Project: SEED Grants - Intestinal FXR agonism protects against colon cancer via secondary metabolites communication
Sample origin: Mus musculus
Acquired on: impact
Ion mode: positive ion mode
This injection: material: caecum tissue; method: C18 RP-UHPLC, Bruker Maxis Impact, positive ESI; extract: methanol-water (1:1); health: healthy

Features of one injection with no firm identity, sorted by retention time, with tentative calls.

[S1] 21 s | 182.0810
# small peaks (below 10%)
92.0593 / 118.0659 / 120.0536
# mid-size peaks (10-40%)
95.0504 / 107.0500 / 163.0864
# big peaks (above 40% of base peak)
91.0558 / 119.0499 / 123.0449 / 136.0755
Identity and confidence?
Precursor loses CH2O2 to 136.0755, C2H5NO2 to 107.0500. Ion formula C9H12NO3+; adduct and structure open. A better scan would help confirm this.

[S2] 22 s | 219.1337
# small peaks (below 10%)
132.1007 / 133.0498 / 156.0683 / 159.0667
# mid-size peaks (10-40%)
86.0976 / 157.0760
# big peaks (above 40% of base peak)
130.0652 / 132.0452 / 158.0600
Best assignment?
[M+H]+ of C9H18N2O4; a weak lead is Serylleucine, CC(C)CC(NC(=O)C(N)CO)C(=O)O or something close to it. Much of the strong signal is not assigned to this ion.

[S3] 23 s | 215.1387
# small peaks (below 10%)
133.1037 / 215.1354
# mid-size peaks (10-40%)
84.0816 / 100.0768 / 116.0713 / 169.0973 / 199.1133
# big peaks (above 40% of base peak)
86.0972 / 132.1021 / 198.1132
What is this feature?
Precursor loses NH3 to 198.1132, C2H6O to 169.0973, C5H7NO3 to 86.0972. Assigned ions: 198.1132 C10H16NO3+, 132.1021 C6H14NO2+, 116.0713 C5H10NO2+, 86.0972 C5H12N+. C10H19N2O3+; most likely C10H18N2O3 as [M+H]+. No structure assigned. Class: Carboxylic acids and derivatives.

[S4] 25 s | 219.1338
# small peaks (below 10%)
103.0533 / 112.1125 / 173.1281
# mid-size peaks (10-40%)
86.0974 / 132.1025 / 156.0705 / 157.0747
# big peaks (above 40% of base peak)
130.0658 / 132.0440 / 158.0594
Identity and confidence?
[M+H]+ of C9H18N2O4; a weak lead is Serylleucine, CC(C)CC(NC(=O)C(N)CO)C(=O)O or something close to it.

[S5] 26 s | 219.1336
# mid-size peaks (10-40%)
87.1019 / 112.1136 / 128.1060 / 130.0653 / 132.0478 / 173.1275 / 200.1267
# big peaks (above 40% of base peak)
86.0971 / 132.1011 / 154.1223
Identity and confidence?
Precursor loses CH2O2 to 173.1275. C9H19N2O4+; most likely C9H18N2O4 as [M+H]+. No structure assigned.

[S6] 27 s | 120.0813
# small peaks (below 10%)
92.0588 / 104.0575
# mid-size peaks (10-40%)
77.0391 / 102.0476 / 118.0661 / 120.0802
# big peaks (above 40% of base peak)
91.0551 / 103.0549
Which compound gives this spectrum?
Precursor loses NH3 to 103.0549. Small ions: 103.0549 C8H7+, 77.0391 C6H5+.

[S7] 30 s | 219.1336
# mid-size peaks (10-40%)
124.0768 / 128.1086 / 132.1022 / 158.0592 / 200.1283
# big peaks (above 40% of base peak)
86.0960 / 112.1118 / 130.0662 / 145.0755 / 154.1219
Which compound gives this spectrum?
Main product ions: 132.1022 C6H14NO2+, 112.1118 C7H14N+, 86.0960 C5H12N+. C9H19N2O4+; most likely C9H18N2O4 as [M+H]+. No structure assigned.

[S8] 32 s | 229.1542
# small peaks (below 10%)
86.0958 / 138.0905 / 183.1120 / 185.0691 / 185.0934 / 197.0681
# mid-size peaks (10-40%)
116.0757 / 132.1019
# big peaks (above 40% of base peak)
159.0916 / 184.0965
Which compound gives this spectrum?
Precursor loses C2H7N to 184.0965. C11H21N2O3+; most likely C11H20N2O3 as [M+H]+. No structure assigned. A better scan would help confirm this.

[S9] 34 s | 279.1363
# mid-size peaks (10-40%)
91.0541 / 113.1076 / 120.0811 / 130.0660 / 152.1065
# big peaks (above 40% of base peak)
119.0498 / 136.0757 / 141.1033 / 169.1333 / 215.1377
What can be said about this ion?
Small ions: 169.1333 C9H17N2O+, 120.0811 C8H10N+, 113.1076 C6H13N2+, 91.0541 C7H7+.

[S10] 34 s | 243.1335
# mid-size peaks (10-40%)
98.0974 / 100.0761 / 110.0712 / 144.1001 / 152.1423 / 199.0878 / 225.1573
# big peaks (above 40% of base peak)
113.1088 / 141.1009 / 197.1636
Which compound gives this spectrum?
Best ion formula, uncertain: C11H19N2O4+. This ion alone may not settle the call.

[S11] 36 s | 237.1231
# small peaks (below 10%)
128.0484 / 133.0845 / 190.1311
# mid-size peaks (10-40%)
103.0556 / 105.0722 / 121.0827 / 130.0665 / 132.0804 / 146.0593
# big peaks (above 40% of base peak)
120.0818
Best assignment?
Precursor loses C3H9NO2 to 146.0593. C12H17N2O3+; most likely C12H16N2O3 as [M+H]+. No structure assigned.

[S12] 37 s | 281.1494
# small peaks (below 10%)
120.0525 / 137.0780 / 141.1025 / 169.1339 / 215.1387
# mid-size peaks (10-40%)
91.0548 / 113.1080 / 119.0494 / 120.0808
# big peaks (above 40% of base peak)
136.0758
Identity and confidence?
[M+H]+ of C14H20N2O4; a weak lead is Tyrosyl-Valine, CC(C)C(NC(=O)C(N)Cc1ccc(O)cc1)C(=O)O or something close to it. Class: Carboxylic acids and derivatives.
Candidates for C14H20N2O4 [M+H]+, with the chance of each: Tyrosyl-Valine, CC(C)C(NC(=O)C(N)Cc1ccc(O)cc1)C(=O)O 0.51 | Val-Tyr, CC(C)C(N)C(=O)NC(Cc1ccc(O)cc1)C(=O)O 0.04 | none of these 0.45

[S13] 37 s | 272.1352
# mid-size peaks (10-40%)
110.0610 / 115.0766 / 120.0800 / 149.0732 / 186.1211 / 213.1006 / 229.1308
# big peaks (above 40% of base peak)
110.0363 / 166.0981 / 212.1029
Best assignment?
Precursor loses HNCO to 229.1308.

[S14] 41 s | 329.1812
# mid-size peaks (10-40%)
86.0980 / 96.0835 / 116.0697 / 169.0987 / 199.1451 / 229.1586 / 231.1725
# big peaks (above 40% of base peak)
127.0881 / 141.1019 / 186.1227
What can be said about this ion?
Best ion formula, uncertain: C14H25N4O5+. This spectrum alone may not be enough to confirm it.
Candidates for C14H24N4O5 [M+H]+, with the chance of each: CC(C)C(NC(=O)CN)C(=O)NCC(=O)N1CCCC1C(=O)O (in silico) 0.11 | none of these 0.89

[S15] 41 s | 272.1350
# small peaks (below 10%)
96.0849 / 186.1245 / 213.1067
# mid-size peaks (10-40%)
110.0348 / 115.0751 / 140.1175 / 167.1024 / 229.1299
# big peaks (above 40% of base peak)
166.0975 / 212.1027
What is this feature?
Precursor loses HNCO to 229.1299. Best ion formula, uncertain: C10H18N5O4+.

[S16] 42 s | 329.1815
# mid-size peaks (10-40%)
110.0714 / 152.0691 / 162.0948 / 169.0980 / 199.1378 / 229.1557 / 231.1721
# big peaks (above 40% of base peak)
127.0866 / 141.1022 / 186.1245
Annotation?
Fragments: 186.1245 C8H16N3O2+, 169.0980 C8H13N2O2+, 141.1022 C7H13N2O+, 127.0866 C6H11N2O+. Best ion formula, uncertain: C14H25N4O5+.

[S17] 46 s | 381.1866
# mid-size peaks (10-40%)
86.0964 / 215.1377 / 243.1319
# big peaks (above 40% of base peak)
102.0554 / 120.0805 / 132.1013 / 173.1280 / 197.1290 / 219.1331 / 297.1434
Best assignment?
Precursor loses C6H10O5 to 219.1331. C15H29N2O9+; most likely C15H28N2O9 as [M+H]+. No structure assigned.

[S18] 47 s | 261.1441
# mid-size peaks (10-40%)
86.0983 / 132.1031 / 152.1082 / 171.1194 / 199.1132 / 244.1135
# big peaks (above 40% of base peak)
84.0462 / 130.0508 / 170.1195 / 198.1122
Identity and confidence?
Ion formula C11H21N2O5+; adduct and structure open. A better scan would help confirm this. Much of the strong signal is not assigned to this ion.

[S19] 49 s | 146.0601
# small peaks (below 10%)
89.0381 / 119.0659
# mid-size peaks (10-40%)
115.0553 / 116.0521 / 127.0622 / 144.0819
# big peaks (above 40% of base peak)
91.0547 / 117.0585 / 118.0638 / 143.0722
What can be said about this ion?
Ion formula C9H8NO+; adduct and structure open. A better scan would help confirm this.

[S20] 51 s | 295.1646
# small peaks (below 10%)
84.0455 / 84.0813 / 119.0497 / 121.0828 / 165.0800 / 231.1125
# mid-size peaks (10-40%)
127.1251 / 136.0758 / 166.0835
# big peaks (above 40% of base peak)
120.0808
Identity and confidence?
C15H23N2O4+; most likely C15H22N2O4 as [M+H]+. No structure assigned. A better scan would help confirm this.

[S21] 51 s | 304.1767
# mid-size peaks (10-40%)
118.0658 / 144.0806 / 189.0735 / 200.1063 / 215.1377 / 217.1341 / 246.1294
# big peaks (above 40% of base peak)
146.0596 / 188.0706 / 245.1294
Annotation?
Best ion formula, uncertain: C15H22N5O2+.
Candidates for C15H21N5O2 [M+H]+, with the chance of each: N=C(N)NCCCC1NC(=O)C(Cc2ccccc2)NC1=O 0.39 | none of these 0.61

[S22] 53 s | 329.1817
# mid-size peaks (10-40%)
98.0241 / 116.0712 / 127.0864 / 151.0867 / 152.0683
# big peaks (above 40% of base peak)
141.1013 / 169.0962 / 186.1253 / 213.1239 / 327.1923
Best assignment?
Small ions: 151.0867 C8H11N2O+, 127.0864 C6H11N2O+, 116.0712 C5H10NO2+, 98.0241 C4H4NO2+.

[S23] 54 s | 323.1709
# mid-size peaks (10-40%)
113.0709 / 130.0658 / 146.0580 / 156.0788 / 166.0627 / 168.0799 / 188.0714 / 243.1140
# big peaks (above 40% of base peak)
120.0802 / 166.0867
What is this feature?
Fragments: 166.0867 C9H12NO2+, 120.0802 C8H10N+, 113.0709 C5H9N2O+. Best ion formula, uncertain: C15H23N4O4+.

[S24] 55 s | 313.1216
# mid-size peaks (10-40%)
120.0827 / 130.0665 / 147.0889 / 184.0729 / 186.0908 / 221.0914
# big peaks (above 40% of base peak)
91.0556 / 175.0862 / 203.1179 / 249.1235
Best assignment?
Unknown.

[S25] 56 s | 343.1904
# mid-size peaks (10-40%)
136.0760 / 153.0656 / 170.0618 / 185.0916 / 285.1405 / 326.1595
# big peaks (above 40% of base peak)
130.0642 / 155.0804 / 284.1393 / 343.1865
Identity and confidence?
Small ions: 153.0656 C7H9N2O2+, 136.0760 C8H10NO+.

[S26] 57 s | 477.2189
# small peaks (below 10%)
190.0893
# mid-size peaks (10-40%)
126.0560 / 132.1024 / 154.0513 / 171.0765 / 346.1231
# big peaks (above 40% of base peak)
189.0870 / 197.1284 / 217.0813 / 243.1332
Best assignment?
C19H33N4O10+; most likely C19H32N4O10 as [M+H]+. No structure assigned. A better scan would help confirm this.

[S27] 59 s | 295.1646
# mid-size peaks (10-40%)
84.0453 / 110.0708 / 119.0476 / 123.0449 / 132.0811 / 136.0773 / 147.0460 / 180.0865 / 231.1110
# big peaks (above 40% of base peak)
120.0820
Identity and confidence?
Peaks explained: 132.0811 C9H10N+, 123.0449 C7H7O2+, 84.0453 C4H6NO+. Best ion formula, uncertain: C15H23N2O4+.

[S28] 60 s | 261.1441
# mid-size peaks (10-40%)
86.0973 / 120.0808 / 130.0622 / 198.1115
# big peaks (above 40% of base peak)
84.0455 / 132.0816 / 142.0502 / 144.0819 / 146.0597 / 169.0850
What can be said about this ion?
Main product ions: 169.0850 C9H13O3+, 146.0597 C9H8NO+, 142.0502 C6H8NO3+, 132.0816 C9H10N+. Best ion formula, uncertain: C11H21N2O5+.
Candidates for C11H20N2O5 [M+H]+, with the chance of each: gamma-Glu-Ile, CCC(C)C(NC(=O)CCC(N)C(=O)O)C(=O)O 0.37 | gamma-Glutamylleucine, CC(C)CC(NC(=O)CCC(N)C(=O)O)C(=O)O 0.12 | Glu-Leu, CC(C)CC(NC(=O)C(N)CCC(=O)O)C(=O)O 0.07 | none of these 0.44

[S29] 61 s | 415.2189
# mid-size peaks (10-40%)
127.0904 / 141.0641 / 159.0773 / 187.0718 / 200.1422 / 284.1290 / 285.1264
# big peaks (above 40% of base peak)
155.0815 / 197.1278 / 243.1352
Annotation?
Best ion formula, uncertain: C18H31N4O7+.

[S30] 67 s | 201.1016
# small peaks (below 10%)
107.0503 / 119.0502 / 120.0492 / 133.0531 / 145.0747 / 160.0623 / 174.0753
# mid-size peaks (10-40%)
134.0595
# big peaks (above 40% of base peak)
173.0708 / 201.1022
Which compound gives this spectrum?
Precursor loses C2H4 to 173.0708. C12H13N2O+; most likely C12H12N2O as [M+H]+. No structure assigned. A better scan would help confirm this.
